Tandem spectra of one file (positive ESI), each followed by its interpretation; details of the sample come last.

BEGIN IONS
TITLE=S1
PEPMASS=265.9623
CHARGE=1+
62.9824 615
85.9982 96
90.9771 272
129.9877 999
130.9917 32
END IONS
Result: Reads as inorganic or metal-containing ion. Retention time: 692 s.

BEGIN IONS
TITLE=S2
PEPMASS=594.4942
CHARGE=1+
55.0550 97 C4H7+
57.0706 135 C4H9+
64.9781 45
67.0549 43 C5H7+
69.0705 256 C5H9+
71.0862 80 C5H11+
73.0655 41 C4H9O+
74.0971 67
81.0704 92 C6H9+
83.0860 237 C6H11+
85.1018 66 C6H13+
87.0447 54 C4H7O2+
89.0602 999
90.9771 22
95.0861 92 C7H11+
97.1016 229 C7H13+
109.1012 77 C8H13+
111.1171 130 C8H15+
117.0913 27
125.1324 20
129.9872 23
133.0860 414
134.0898 22
177.1125 88
216.9753 99
303.3414 22
310.3101 44 C20H40NO+
END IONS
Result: Tentatively CCCCCCCCC=CCCCCCCCCOCCOCCOCCOCCOCCOCCOCCO or a related isomer (C32H64O8, [M+NH4]+). Retention time: 684 s.
Chance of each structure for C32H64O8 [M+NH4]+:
- CCCCCCCCC=CCCCCCCCCOCCOCCOCCOCCOCCOCCOCCO (0.61)
- something else (0.39)

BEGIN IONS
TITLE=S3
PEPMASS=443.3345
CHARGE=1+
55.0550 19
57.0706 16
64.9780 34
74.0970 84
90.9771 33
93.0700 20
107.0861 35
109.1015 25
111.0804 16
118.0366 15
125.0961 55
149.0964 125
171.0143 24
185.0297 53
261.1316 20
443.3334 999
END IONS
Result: Small ions: 149.0964 C10H13O+, 125.0961 C8H13O+, 111.0804 C7H11O+, 109.1015 C8H13+, 107.0861 C8H11+, 93.0700 C7H9+, 74.0970 C4H12N+. No confident formula. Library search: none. Retention time: 691 s.

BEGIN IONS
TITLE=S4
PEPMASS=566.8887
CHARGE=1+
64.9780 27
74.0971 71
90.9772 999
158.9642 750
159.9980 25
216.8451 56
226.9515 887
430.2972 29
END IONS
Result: Reads as inorganic or metal-containing ion. Retention time: 693 s.

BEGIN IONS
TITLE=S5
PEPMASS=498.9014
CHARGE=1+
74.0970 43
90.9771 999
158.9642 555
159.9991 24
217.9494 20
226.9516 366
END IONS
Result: Probably not a sample metabolite as such: salt cluster ion, C7H3O10F6Na6+. Retention time: 698 s.

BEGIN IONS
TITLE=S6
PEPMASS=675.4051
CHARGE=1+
75.0432 42 C3H7O2+
168.8463 12
197.0779 18 C8H14NaO4+
218.8168 30
237.1119 10 C13H17O4+
255.1195 12
303.1938 11 C17H28NaO3+
361.2343 12
387.2515 11 C22H36NaO4+
443.2761 152
443.3422 13
444.2810 30
461.2870 197 C25H42NaO6+
462.2937 34
481.3305 10 C29H46NaO4+ (C7H14O6 lost)
483.3069 93
484.3095 23
523.3430 17 C33H47O5+ (C3H13NaO5 lost)
524.3390 9
541.3581 9
563.3710 27
575.3595 11 C33H51O8+ (C3H9NaO2 lost)
581.3810 49 C34H54NaO6+ (C2H6O4 lost)
599.3958 13 C36H55O7+ (H5NaO3 lost)
639.3924 14
657.3970 93 C36H58NaO9+ (H2O lost)
658.4005 19
675.4073 999 C36H60NaO10+ precursor
END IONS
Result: Ion C36H60NaO10+, likely [M+Na]+ of C36H60O10; structure open. Retention time: 689 s.
Chance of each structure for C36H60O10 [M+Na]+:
- CCC1(C2OC(C3OC(C)(O)C(C)CC3C)CC2C)C=CC(C2(C)CCC3(CC(O)C(C)C(C(C)C(OC)C(C)C(=O)O)O3)O2)O1 (in silico) (0.15)
- CCC12CCC(O1)C1(C)CCC3(CC(O)C(C)C(O3)C(C)C(OC)C(C)C(=O)OCC3(O)OC(C(C)CC3C)C3CC(C)C2O3)O1 (0.08)
- something else (0.77)

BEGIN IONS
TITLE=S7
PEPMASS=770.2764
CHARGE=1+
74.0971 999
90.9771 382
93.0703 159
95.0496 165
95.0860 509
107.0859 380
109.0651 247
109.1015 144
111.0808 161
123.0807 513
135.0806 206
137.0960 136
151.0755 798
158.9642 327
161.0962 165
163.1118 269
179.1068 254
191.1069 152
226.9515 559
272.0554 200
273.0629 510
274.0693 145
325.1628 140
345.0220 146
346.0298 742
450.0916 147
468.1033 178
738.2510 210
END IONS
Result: Neutral losses: CH4O to 738.2510. Small ions: 163.1118 C11H15O+, 137.0960 C9H13O+, 135.0806 C9H11O+, 123.0807 C8H11O+, 111.0808 C7H11O+, 109.1015 C8H13+, 109.0651 C7H9O+, 107.0859 C8H11+, 95.0860 C7H11+, 95.0496 C6H7O+, 93.0703 C7H9+. No confident formula. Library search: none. Retention time: 697 s.

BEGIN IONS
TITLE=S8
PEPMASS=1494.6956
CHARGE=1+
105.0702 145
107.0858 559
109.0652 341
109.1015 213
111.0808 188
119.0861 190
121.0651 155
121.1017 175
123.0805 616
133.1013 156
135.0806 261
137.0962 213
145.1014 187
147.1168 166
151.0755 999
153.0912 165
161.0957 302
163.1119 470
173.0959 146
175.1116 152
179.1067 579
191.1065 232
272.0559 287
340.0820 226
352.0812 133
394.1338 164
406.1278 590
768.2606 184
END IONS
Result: Small ions: 173.0959 C12H13O+, 163.1119 C11H15O+, 153.0912 C9H13O2+, 147.1168 C11H15+, 145.1014 C11H13+, 137.0962 C9H13O+, 135.0806 C9H11O+, 133.1013 C10H13+, 123.0805 C8H11O+, 121.1017 C9H13+, 121.0651 C8H9O+, 119.0861 C9H11+, 111.0808 C7H11O+, 109.1015 C8H13+, 109.0652 C7H9O+, 107.0858 C8H11+, 105.0702 C8H9+. No confident formula. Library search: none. Retention time: 696 s.

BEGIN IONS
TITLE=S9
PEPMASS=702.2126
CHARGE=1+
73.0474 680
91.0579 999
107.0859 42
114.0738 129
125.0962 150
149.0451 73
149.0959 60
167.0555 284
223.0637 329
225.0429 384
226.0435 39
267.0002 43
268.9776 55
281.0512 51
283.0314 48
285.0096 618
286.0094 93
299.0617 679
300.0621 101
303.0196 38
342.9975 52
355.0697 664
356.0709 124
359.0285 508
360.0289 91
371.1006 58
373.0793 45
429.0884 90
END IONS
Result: Reads as siloxane background ion. Retention time: 689 s.

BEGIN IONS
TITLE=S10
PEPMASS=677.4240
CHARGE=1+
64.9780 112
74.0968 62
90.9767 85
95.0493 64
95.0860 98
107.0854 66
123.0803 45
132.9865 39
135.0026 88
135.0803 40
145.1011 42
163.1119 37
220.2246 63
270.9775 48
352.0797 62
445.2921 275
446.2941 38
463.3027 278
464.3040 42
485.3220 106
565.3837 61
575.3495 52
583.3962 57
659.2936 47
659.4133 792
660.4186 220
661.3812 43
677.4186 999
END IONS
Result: Neutral losses: H2O to 659.4133. Small ions: 145.1011 C11H13+, 135.0803 C9H11O+, 123.0803 C8H11O+, 107.0854 C8H11+, 95.0860 C7H11+, 95.0493 C6H7O+, 74.0968 C4H12N+. Tentative formulas, best first: C33H61N2O12+ 0.20. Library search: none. Retention time: 699 s.

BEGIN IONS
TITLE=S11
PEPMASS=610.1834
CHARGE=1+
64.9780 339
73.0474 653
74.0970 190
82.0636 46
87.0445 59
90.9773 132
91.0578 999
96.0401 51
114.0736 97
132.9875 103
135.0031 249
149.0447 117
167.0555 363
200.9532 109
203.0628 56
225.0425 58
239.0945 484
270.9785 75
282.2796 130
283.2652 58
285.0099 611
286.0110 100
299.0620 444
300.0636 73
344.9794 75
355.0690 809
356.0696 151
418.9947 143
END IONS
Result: Reads as siloxane background ion. Retention time: 692 s.

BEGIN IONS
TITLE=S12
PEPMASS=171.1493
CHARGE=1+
55.0548 98 C4H7+ (C5H12N2O lost)
57.0735 37
62.9824 121
72.0450 750 C3H6NO+ (C6H13N lost)
72.0813 56 C4H10N+ (C5H9NO lost)
74.0607 51 C3H8NO+ (C6H11N lost)
83.0860 211 C6H11+ (C3H8N2O lost)
89.0714 999 C3H9N2O+ (C6H10 lost)
92.0500 300 C6H6N+ (C3H13NO lost)
93.0578 339 C6H7N+•
100.1125 224 C6H14N+ (C3H5NO lost)
114.1280 231 C7H16N+ (C2H3NO lost)
171.1492 820 C9H19N2O+ precursor
END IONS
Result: Ion C9H19N2O+, likely [M+H]+ of C9H18N2O; structure open. Retention time: 695 s.

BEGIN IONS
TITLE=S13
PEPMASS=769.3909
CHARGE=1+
57.0706 123 C4H9+
74.0970 939 C4H12N+
90.9772 293
93.0703 172 C7H9+
95.0495 166 C6H7O+
95.0860 551 C7H11+
107.0858 429 C8H11+
109.0651 288 C7H9O+
109.1015 155 C8H13+
111.0808 224 C7H11O+
119.0859 110 C9H11+
121.0650 130 C8H9O+
121.1015 105 C9H13+
123.0807 603 C8H11O+
135.0806 216 C9H11O+
137.0959 135 C9H13O+
145.1012 145 C11H13+
151.0754 999 C9H11O2+
153.0910 136 C9H13O2+
158.9641 289
161.0962 164 C11H13O+
163.1117 292 C11H15O+
179.1067 313 C11H15O2+
191.1065 167 C12H15O2+
226.9515 535
272.0554 312 C14H10NO5+
273.0627 381 C14H11NO5+•
394.1288 107 C22H20NO6+
END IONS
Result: Tentatively CCCNCc1c2c(O)c3c(O)c(C)c4c(c3c1O)C(=O)C(C)(OC=CC(OC)C(C)C(OC(C)=O)C(C)C(O)C(C)C(O)C(C)C=CC=C(C)C(=O)N2)O4 or a related isomer (C41H56N2O12, [M+H]+). Retention time: 694 s.
Chance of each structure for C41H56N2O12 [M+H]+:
- CCN(CC)C(=O)COc1cc2c(O)c3c(O)c(C)c4c(c13)C(=O)C(C)(OC=CC(OC)C(C)C(O)C(C)C(O)C(C)C(O)C(C)C=CC=C(C)C(=O)N2)O4 (0.29)
- CCCNCc1c2c(O)c3c(O)c(C)c4c(c3c1O)C(=O)C(C)(OC=CC(OC)C(C)C(OC(C)=O)C(C)C(O)C(C)C(O)C(C)C=CC=C(C)C(=O)N2)O4 (0.07)
- something else (0.64)

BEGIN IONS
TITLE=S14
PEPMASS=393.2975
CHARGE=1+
57.0706 41 C4H9+ (piece *CCCC)
71.0862 33 C5H11+
74.0970 60
85.1015 12 C6H13+
89.0603 104
90.0633 6
90.9767 8
107.0706 8 C4H11O3+
133.0861 20
149.0234 14
150.0266 8
151.0967 31 C6H15O4+
195.1221 7
216.9154 36
281.1718 67 C14H26NaO4+ (C8H16 lost)
282.1749 9
303.3295 11
393.2974 999 C22H42NaO4+ precursor
END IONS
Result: Likely Di(2-ethylhexyl) adipate, CCCCC(CC)COC(=O)CCCCC(=O)OCC(CC)CCCC (C22H42O4, [M+Na]+). This ion alone may not settle the call. Retention time: 683 s.

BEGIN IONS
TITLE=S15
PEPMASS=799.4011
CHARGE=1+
57.0706 122 C4H9+
74.0970 999 C4H12N+
93.0703 114 C7H9+
95.0496 159 C6H7O+
95.0860 214 C7H11+
107.0859 290 C8H11+
109.0652 136 C7H9O+
109.1015 120 C8H13+
111.0807 69 C7H11O+
119.0858 68 C9H11+
121.1014 83 C9H13+
123.0807 279 C8H11O+
125.0963 77 C8H13O+
135.0807 95 C9H11O+
137.0962 126 C9H13O+
145.1013 101 C11H13+
147.1169 84 C11H15+
151.0754 354 C9H11O2+
161.0960 112 C11H13O+
163.1118 225 C11H15O+
175.1118 75 C12H15O+
179.1067 243 C11H15O2+
191.1067 92 C12H15O2+
301.0574 67
302.0651 85
340.0812 133 C18H14NO6+
352.0813 78 C19H14NO6+
406.1283 306 C23H20NO6+
END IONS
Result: Tentative composition C42H59N2O13+. Retention time: 697 s.

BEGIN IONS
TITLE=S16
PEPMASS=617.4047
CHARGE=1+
57.0342 169 C3H5O+
81.0704 132 C6H9+
83.0861 137 C6H11+
85.0289 220 C4H5O2+
93.0703 119 C7H9+
95.0859 165 C7H11+
107.0858 650 C8H11+
109.1014 189 C8H13+
111.0806 178 C7H11O+
117.0549 123 C5H9O3+
119.0856 116 C9H11+
121.0649 154 C8H9O+
121.1014 176 C9H13+
123.0806 245 C8H11O+
125.0962 999 C8H13O+
133.1012 248 C10H13+
137.0961 147 C9H13O+
139.0753 130 C8H11O2+
139.1117 157 C9H15O+
149.0961 769 C10H13O+
151.1117 148 C10H15O+
161.0960 229 C11H13O+
163.1117 103 C11H15O+
167.1066 144 C10H15O2+
177.1274 98 C12H17O+
189.1273 132 C13H17O+
217.1224 93 C14H17O2+
261.1846 128 C17H25O2+
END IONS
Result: Tentative composition C36H57O8+. Retention time: 687 s.

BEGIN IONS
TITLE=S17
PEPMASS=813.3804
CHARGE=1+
57.0706 129 C4H9+
64.9782 86
69.0707 61 C5H9+
74.0970 999 C4H12N+
79.0550 73 C6H7+
88.1122 66 C5H14N+
90.9769 75
93.0702 70 C7H9+
95.0858 425 C7H11+
105.0708 89 C8H9+
107.0858 252 C8H11+
109.0653 129 C7H9O+
111.0806 66 C7H11O+
121.0651 71 C8H9O+
123.0805 283 C8H11O+
135.0807 168 C9H11O+
145.1015 91 C11H13+
151.0755 537 C9H11O2+
161.0962 69 C11H13O+
163.1118 109 C11H15O+
179.1067 103 C11H15O2+
191.1060 60 C12H15O2+
226.9507 74
260.0559 107 C13H10NO5+
288.0500 534 C14H10NO6+
289.0560 118
290.0643 83
303.3415 166
END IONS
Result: Tentatively CCCCOC(=O)Nc1c2c(O)c3c(O)c(C)c4c(c3c1O)C(=O)C(C)(OC=CC(OC)C(C)C(OC(C)=O)C(C)C(O)C(C)C(O)C(C)C=CC=C(C)C(=O)N2)O4 or a related isomer (C42H56N2O14, [M+H]+). Retention time: 696 s.
Chance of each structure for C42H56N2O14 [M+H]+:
- COC1C=COC2(C)Oc3c(C)c(O)c4c(O)c(c(NC(=O)OCC(C)C)c(O)c4c3C2=O)NC(=O)C(C)=CC=CC(C)C(O)C(C)C(O)C(C)C(OC(C)=O)C1C (0.06)
- CCCCOC(=O)Nc1c2c(O)c3c(O)c(C)c4c(c3c1O)C(=O)C(C)(OC=CC(OC)C(C)C(OC(C)=O)C(C)C(O)C(C)C(O)C(C)C=CC=C(C)C(=O)N2)O4 (0.04)
- CCN(CC)C(=O)Oc1c2c(O)c3c(O)c(C)c4c(c3c1O)C(=O)C(C)(OC=CC(OC)C(C)C(OC(C)=O)C(C)C(O)C(C)C(O)C(C)C=CC=C(C)C(=O)N2)O4 (in silico) (0.03)
- CCOCCON=Cc1c2c(O)c3c(O)c(C)c4c(c3c1O)C(=O)C(C)(OC=CC(OC)C(C)C(OC(C)=O)C(C)C(O)C(C)C(O)C(C)C=CC=C(C)C(=O)N2)O4 (0.03)
- something else (0.84)

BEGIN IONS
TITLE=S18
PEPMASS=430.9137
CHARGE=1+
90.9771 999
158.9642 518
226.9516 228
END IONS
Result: Probably not a sample metabolite as such: salt cluster ion, C6H6O12Na7+. Retention time: 693 s.

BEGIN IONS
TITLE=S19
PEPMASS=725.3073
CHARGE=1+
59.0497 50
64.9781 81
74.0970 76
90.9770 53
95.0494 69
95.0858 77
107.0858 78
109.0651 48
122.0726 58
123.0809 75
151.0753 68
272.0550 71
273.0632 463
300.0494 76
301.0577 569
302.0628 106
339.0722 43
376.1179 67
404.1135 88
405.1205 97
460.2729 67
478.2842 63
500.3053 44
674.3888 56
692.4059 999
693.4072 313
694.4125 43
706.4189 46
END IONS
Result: Small ions: 123.0809 C8H11O+, 107.0858 C8H11+, 95.0858 C7H11+, 95.0494 C6H7O+, 74.0970 C4H12N+. No confident formula. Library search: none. Retention time: 698 s.

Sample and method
Instrument: Q Exactive HF
Preparation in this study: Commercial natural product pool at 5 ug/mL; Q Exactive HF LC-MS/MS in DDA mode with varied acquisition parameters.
Method: DDA, isolation window setting 3
Material: commercial natural products pool
Dose: 5 ug/mL
Title: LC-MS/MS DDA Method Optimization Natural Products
